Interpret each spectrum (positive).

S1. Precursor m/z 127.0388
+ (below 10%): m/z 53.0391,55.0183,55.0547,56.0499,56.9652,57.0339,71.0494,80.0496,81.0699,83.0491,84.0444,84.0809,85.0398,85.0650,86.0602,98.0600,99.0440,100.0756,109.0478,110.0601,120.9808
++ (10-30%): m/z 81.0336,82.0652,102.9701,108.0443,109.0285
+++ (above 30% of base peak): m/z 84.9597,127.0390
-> Precursor loses H2O to 109.0285, CO to 99.0440, CH2O2 to 81.0336. Fragments with one fitting formula: 109.0285 C6H5O2+, 99.0440 C5H7O2+, 81.0336 C5H5O+, 71.0494 C4H7O+, 55.0183 C3H3O+. RT 3.6 min.

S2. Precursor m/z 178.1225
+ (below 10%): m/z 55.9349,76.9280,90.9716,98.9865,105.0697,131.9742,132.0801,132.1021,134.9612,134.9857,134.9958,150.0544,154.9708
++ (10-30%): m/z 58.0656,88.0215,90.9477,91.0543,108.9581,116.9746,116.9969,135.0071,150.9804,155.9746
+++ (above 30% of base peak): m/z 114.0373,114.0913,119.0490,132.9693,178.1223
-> Precursor loses C2H6O to 132.0801, C3H9N to 119.0490. Composition C11H16NO+; not identified further. Much of the strong signal is not assigned to this ion. RT 3.7 min.

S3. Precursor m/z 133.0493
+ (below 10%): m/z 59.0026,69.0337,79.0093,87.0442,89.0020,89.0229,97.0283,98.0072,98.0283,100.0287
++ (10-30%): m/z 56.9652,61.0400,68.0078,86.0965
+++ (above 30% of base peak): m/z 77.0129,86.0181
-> Fragments with one fitting formula: 89.0229 C3H5O3+. RT 3.7 min.

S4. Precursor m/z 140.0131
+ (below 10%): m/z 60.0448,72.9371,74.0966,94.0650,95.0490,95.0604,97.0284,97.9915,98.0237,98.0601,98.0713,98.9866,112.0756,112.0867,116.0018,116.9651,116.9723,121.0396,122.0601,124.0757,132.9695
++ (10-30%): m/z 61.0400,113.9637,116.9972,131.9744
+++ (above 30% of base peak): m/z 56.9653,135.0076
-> No annotation. RT 3.5 min.

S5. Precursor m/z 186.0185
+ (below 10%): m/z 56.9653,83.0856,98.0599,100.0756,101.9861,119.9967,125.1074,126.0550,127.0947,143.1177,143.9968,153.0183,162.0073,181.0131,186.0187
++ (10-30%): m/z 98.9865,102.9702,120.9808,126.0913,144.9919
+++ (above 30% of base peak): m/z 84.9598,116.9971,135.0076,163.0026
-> Not annotated. RT 3.7 min.

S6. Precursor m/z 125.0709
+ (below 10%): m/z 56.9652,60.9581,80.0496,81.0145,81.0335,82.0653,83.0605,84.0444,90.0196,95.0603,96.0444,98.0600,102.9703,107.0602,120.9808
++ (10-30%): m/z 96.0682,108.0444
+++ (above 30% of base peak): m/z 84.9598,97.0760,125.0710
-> Precursor loses NH3 to 108.0444, CO to 97.0760. Ion C6H9N2O+, likely [M+H]+ of C6H8N2O; structure open. RT 3.8 min.

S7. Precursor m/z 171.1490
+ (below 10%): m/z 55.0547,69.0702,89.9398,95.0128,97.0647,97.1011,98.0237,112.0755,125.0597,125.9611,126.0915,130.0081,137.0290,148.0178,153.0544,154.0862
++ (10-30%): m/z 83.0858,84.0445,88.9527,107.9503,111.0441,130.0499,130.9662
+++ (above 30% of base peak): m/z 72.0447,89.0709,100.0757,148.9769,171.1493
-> Precursor loses C2H7N to 126.0915. Ion C9H19N2O+, likely [M+H]+ of C9H18N2O; structure open. RT 3.6 min.

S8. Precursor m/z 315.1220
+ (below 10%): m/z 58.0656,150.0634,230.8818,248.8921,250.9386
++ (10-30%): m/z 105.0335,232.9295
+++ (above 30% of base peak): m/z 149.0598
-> Tentative composition C18H19O5+. May be an in-source fragment. RT 3.7 min.

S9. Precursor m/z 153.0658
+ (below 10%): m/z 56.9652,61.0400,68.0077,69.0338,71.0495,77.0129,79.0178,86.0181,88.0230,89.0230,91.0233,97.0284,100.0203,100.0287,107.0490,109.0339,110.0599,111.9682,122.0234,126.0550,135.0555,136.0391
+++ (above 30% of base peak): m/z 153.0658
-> Precursor loses NH3 to 136.0391, HCN to 126.0550, CH5N to 122.0234, HNCO to 110.0599. [M+H]+ of C7H8N2O2, probably N1-Methyl-2-pyridone-5-carboxamide, Cn1cc(C(N)=O)ccc1=O. RT 3.6 min.
Chance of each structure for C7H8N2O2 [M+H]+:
- N1-Methyl-2-pyridone-5-carboxamide, Cn1cc(C(N)=O)ccc1=O: 0.86
- none of these: 0.14

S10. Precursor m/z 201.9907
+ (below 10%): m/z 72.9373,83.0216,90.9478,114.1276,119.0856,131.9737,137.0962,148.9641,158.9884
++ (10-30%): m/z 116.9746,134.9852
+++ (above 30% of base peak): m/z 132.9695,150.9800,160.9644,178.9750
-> Reads as inorganic or metal-containing ion. RT 3.6 min.

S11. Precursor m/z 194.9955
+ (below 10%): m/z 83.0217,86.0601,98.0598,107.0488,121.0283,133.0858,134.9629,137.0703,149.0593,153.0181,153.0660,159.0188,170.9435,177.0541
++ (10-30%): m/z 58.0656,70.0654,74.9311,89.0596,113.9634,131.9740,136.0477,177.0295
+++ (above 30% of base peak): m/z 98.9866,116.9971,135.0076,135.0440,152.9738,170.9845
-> Probably not a sample metabolite as such: calcium adduct ion, CaC2H8N4O2Cl+. RT 3.6 min.

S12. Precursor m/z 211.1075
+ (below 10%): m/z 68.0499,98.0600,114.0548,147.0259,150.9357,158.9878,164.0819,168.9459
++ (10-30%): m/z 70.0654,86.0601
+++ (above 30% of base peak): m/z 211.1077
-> Peaks explained: 114.0548 C5H8NO2+, 98.0600 C5H8NO+, 86.0601 C4H8NO+, 70.0654 C4H8N+. [M+H]+ of C10H14N2O3; a weak lead is Cyclic-Pro-hyp, O=C1C2CC(O)CN2C(=O)C2CCCN12 or something close to it. RT 3.6 min.
Chance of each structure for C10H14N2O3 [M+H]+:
- Cyclic-Pro-hyp, O=C1C2CC(O)CN2C(=O)C2CCCN12: 0.61
- none of these: 0.39

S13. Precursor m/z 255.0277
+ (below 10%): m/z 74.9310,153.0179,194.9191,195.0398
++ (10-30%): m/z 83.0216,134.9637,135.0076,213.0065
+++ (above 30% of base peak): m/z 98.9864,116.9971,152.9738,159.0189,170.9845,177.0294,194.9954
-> Formula candidates: C9H8ClN4O3+, score 0.18. RT 3.6 min.

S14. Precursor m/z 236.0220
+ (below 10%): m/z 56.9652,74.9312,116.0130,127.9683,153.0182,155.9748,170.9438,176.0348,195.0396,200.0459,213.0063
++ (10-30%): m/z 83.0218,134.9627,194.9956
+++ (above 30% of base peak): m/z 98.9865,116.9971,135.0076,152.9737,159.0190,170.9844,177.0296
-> Probably not a sample metabolite as such: calcium adduct ion, CaC7H8N4O3+. RT 3.5 min.

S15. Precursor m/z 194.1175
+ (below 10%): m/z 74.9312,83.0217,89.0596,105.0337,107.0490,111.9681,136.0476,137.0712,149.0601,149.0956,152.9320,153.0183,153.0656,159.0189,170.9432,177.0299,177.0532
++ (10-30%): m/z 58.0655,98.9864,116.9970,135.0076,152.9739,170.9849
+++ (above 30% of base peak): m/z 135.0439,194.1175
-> Precursor loses C3H9N to 135.0439. Ion C11H16NO2+, likely [M+H]+ of C11H15NO2; structure open. RT 3.6 min.

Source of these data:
Acquired on: Q Exactive
Study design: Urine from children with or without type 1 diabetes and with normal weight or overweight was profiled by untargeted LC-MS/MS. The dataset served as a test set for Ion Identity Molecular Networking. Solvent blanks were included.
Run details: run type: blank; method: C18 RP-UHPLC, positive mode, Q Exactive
Data set: IIN - Seed Urine Data
Accession: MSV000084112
